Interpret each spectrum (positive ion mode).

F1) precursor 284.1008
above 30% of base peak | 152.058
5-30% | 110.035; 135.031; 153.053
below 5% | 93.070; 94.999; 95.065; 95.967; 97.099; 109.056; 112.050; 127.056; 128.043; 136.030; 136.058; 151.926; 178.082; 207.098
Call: [M+H]+ of C10H13N5O5; best candidate, uncertain: Guanosine, Nc1nc2c(ncn2C2OC(CO)C(O)C2O)c(=O)[nH]1. It comes off at 12.9 min.
Annotated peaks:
- 152.058: C5H6N5O+
- 135.031: C5H3N4O+
- 110.035: C4H4N3O+
Structure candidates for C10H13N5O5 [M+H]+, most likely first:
- Guanosine, Nc1nc2c(ncn2C2OC(CO)C(O)C2O)c(=O)[nH]1 0.68
- something else 0.32

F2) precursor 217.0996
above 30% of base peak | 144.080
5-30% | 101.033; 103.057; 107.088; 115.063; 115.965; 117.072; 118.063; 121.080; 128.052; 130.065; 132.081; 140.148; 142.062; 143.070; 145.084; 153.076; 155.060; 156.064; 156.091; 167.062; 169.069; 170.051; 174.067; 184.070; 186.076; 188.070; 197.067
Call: Ion formula probably C12H13N2O2+. It comes off at 16.7 min.
Annotated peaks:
- 188.070: C11H10NO2+ (CH3N lost)
- 155.060: C10H7N2+ (C2H6O2 lost)
- 144.080: C10H10N+ (C2H3NO2 lost)
- 132.081: C9H10N+ (C3H3NO2 lost)
- 130.065: C9H8N+ (C3H5NO2 lost)

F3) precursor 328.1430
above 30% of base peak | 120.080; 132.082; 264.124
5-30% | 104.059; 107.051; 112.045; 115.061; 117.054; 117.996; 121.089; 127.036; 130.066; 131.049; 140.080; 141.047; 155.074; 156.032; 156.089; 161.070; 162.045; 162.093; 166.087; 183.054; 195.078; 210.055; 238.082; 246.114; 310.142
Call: Losses from the precursor: CH2O2 + H2O to 264.124, C6H10O5 to 166.087. No formula scored well. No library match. It comes off at 13.5 min.

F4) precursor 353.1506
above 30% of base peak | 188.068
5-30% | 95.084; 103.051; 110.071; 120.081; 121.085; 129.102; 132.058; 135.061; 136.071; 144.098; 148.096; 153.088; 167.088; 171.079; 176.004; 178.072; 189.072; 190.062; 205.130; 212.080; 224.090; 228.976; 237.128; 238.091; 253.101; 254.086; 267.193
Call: Ion formula probably C20H21N2O4+. Some main peaks are unassigned, so the spectrum may be mixed. It comes off at 13.4 min.

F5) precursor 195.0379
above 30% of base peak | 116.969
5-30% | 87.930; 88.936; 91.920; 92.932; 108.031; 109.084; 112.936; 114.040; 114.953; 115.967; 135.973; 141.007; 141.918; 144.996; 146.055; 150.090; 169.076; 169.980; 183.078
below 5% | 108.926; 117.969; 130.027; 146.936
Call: Reads as inorganic or metal-containing ion. This scan alone may not settle the call. It comes off at 15.0 min.

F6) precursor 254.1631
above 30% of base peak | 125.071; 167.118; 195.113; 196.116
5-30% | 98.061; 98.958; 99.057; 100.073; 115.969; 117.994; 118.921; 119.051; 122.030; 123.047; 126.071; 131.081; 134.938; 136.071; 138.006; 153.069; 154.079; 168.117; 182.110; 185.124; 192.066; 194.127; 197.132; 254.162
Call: No formula scored well. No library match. It comes off at 12.8 min.

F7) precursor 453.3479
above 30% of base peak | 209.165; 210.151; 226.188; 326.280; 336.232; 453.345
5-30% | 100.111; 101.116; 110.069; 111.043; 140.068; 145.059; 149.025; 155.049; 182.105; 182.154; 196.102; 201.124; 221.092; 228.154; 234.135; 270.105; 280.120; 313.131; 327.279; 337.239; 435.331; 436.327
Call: Ion formula probably C24H45N4O4+. This scan alone may not settle the call. It comes off at 18.1 min.
Annotated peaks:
- 453.345: C24H45N4O4+ precursor
- 435.331: C24H43N4O3+ (H2O lost)
- 327.279: C22H35N2+
- 326.280: C18H36N3O2+
- 221.092: C11H13N2O3+
- 210.151: C12H20NO2+
- 209.165: C12H21N2O+
- 201.124: C9H17N2O3+
- 182.154: C11H20NO+
- 155.049: C11H7O+
- 149.025: C8H5O3+
- 100.111: C6H14N+

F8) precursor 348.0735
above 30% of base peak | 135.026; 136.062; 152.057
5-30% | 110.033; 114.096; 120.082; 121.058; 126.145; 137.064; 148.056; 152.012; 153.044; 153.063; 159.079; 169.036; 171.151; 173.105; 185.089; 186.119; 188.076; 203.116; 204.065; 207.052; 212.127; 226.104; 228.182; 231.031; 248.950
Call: [M+H]+ of C10H14N5O7P; a weak lead is adenosine 5'-monophosphate, Nc1ncnc2c1ncn2C1OC(COP(=O)(O)O)C(O)C1O or something close to it. This scan alone may not settle the call. It comes off at 12.8 min.
Annotated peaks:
- 207.052: C8H7N4O3+
- 120.082: C8H10N+
- 110.033: C4H4N3O+
Structure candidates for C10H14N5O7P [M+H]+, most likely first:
- 2'-Adenylic acid, Nc1ncnc2c1ncn2C1OC(CO)C(O)C1OP(=O)(O)O 0.23
- adenosine 5'-monophosphate, Nc1ncnc2c1ncn2C1OC(COP(=O)(O)O)C(O)C1O 0.04
- 3'-AMP, Nc1ncnc2c1ncn2C1OC(CO)C(OP(=O)(O)O)C1O 0.04
- 7-(5-O-phosphono-ribofuranosyl)-7H-purin-2-amine, N=c1nc2ncn(C3OC(COP(=O)(O)O)C(O)C3O)c2c[nH]1 0.04
- N=c1ncn(C2OC(COP(=O)(O)O)C(O)C2O)c2nc[nH]c12 0.03
- something else 0.62

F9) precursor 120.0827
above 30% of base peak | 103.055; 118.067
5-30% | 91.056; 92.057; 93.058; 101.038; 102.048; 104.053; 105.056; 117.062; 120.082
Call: Ion formula probably C8H10N+. This scan alone may not settle the call. It comes off at 13.5 min.
Annotated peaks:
- 120.082: C8H10N+ precursor
- 103.055: C8H7+ (NH3 lost)

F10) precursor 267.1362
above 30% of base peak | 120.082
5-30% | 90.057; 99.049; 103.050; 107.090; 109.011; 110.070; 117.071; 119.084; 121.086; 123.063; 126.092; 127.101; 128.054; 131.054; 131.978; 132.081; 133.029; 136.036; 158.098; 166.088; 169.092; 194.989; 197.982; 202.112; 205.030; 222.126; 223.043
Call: Tentative formulas, best first: C13H19N2O4+ (score 0.10, explains 46%). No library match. It comes off at 14.7 min.

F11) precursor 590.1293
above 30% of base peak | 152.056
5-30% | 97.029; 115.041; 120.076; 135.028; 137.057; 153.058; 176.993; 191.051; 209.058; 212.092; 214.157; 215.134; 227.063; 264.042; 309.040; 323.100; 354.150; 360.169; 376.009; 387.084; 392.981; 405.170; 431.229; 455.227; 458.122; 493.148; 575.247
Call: [M+H]+ of C19H24N7O13P; a weak lead is Nc1nc2c(ncn2C2OC(COP(=O)(O)OCC3OC(n4ccc(=O)[nH]c4=O)C(O)C3O)C(O)C2O)c(=O)[nH]1 or something close to it. Class: Purine nucleotides. It comes off at 13.4 min.
Annotated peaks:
- 214.157: C15H20N+
- 135.028: C4H7O5+
- 97.029: C5H5O2+
Structure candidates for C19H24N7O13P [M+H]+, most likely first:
- Nc1nc2c(ncn2C2OC(CO)C(OP(=O)(O)OCC3OC(n4ccc(=O)[nH]c4=O)C(O)C3O)C2O)c(=O)[nH]1 0.16
- Nc1nc2c(ncn2C2OC(COP(=O)(O)OC3C(CO)OC(n4ccc(=O)[nH]c4=O)C3O)C(O)C2O)c(=O)[nH]1 0.09
- N=c1nc(O)c2ncn(C3OC(COP(=O)(O)OC4C(O)C(CO)OC4n4ccc(O)nc4=O)C(O)C3O)c2[nH]1 0.09
- Nc1nc2c(ncn2C2OC(COP(=O)(O)OCC3OC(n4ccc(=O)[nH]c4=O)C(O)C3O)C(O)C2O)c(=O)[nH]1 0.08
- Nc1nc2c(ncn2C2OC(CO)C(O)C2OP(=O)(O)OC2C(O)C(CO)OC2n2ccc(=O)[nH]c2=O)c(=O)[nH]1 0.05
- something else 0.53

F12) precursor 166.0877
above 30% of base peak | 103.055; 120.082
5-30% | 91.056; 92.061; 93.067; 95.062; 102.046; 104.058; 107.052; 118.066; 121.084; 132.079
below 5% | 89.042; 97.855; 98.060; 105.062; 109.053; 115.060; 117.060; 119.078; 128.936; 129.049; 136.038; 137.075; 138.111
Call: Losses from the precursor: CH2O2 to 120.082. Tentative formulas, best first: C9H12NO2+ (score 0.77, explains 45%). If right, neutral C9H11NO2, [M+H]+. Under C9H12NO2+: peaks explained: 120.082 C8H10N+, 118.066 C8H8N+, 103.055 C8H7+, 98.060 C5H8NO+. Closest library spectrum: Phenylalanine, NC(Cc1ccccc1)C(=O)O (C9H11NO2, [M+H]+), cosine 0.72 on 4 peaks; too weak to name it. It comes off at 13.6 min.

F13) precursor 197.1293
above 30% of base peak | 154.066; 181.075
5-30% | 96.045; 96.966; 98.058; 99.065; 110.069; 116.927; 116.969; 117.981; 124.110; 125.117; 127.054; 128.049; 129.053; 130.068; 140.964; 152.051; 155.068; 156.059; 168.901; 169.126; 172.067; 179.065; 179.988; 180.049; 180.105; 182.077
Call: No formula scored well. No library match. It comes off at 16.1 min.

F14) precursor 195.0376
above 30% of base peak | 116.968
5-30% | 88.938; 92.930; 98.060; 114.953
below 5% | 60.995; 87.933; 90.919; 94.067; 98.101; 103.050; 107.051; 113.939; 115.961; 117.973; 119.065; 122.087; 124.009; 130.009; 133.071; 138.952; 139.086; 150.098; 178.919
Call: Reads as inorganic or metal-containing ion. It comes off at 14.7 min.

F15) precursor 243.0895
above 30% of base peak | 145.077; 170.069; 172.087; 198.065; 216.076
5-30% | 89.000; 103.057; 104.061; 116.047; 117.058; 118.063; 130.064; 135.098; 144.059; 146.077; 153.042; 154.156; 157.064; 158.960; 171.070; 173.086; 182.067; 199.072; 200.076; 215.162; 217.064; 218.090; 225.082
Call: [M+H]+ of C12H10N4O2; best candidate, uncertain: lumichrome, Cc1cc2nc3[nH]c(=O)[nH]c(=O)c3nc2cc1C. Class: Pteridines and derivatives. This scan alone may not settle the call. It comes off at 20.6 min.
Annotated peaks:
- 216.076: C11H10N3O2+ (HCN lost)
- 198.065: C11H8N3O+ (CH3NO lost)
- 172.087: C10H10N3+ (C2HNO2 lost)
- 153.042: C5H5N4O2+ (C7H6 lost)
- 145.077: C9H9N2+ (C3H2N2O2 lost)
- 130.064: C9H8N+
Structure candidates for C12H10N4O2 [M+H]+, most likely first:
- lumichrome, Cc1cc2nc3[nH]c(=O)[nH]c(=O)c3nc2cc1C 0.52
- something else 0.48

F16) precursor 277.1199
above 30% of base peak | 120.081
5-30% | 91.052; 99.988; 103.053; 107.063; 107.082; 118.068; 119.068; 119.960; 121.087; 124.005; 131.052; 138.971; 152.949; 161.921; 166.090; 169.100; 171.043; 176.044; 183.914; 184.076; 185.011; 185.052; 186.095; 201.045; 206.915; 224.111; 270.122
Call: Likely formula C14H16N2O4 ([M+H]+, ion C14H17N2O4+). Some main peaks are unassigned, so the spectrum may be mixed. It comes off at 18.5 min.

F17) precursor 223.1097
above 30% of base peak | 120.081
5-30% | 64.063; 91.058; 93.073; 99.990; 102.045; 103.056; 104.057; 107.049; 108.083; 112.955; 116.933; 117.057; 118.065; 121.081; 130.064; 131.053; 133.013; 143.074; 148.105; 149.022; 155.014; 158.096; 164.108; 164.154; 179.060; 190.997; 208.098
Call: Likely formula C11H14N2O3 ([M+H]+, ion C11H15N2O3+). Class: Carboxylic acids and derivatives. It comes off at 14.6 min.
Annotated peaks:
- 164.108: C10H14NO+ (CHNO2 lost)
- 149.022: C8H5O3+ (C3H10N2 lost)
- 130.064: C9H8N+ (C2H7NO3 lost)
- 120.081: C8H10N+
- 118.065: C8H8N+
- 107.049: C7H7O+
- 103.056: C8H7+

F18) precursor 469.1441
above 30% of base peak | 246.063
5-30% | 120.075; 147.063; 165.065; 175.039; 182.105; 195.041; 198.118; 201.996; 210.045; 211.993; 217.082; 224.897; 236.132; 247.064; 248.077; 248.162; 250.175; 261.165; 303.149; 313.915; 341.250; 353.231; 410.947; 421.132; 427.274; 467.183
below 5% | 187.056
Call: [2M+Na]+ of C13H9N3O, probably phenazine-1-carboxamide, NC(=O)c1cccc2nc3ccccc3nc12. Class: Diazanaphthalenes. Another ion of the same compound would help confirm this. It comes off at 22.6 min.
Annotated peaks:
- 246.063: C13H9N3NaO+

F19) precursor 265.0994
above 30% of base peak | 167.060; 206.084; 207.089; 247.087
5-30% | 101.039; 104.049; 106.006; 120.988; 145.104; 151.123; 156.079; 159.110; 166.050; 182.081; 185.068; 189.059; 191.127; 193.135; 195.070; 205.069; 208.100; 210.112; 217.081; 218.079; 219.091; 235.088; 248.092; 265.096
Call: Ion formula probably C16H13N2O2+. It comes off at 17.9 min.
Annotated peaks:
- 265.096: C16H13N2O2+ precursor
- 247.087: C16H11N2O+ (H2O lost)
- 235.088: C15H11N2O+ (CH2O lost)
- 219.091: C15H11N2+ (CH2O2 lost)
- 167.060: C11H7N2+ (C5H6O2 lost)
- 104.049: C7H6N+
- 101.039: C8H5+
Structure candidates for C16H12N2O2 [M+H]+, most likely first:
- Perlolyrine, OCc1ccc(-c2nccc3c2[nH]c2ccccc23)o1 0.47
- OCc1ccc(-c2nccc3[nH]c4ccccc4c23)o1 0.04
- something else 0.49

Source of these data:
Organism: Pseudomonas aeruginosa
MS platform: maXis
Preparation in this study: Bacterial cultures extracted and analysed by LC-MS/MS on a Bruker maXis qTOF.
Genotype: phzF2 transposon insertion mutant
Strain: PAO1 phzF2 transposon mutant
Data set: Paeruginosa PAO1 - PhzF2 metabolomics
Accession: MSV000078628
